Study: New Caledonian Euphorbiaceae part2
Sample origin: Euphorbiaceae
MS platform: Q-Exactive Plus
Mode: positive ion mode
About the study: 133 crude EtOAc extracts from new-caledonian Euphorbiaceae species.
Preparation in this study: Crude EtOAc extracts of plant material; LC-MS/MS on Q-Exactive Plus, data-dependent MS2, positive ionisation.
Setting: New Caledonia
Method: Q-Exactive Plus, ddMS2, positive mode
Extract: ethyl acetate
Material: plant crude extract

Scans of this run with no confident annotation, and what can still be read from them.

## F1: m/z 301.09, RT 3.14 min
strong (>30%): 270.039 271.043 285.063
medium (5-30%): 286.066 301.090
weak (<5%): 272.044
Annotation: Ion C16H14NO5+, likely [M+H]+ of C16H13NO5; structure open. What was isolated is the M+1 isotope of that ion. (p = 0.91)

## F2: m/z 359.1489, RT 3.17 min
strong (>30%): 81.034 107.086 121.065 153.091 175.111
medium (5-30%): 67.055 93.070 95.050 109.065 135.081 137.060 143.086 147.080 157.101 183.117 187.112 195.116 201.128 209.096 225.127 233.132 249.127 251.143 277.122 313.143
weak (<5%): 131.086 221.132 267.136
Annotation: Small ions: 157.101 C12H13+, 121.065 C8H9O+, 107.086 C8H11+, 95.050 C6H7O+, 81.034 C5H5O+.

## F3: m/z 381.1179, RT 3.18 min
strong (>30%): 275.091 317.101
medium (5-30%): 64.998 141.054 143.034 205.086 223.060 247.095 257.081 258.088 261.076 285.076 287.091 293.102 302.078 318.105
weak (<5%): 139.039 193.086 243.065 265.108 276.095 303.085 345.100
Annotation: Small ions: 141.054 C7H9O3+.
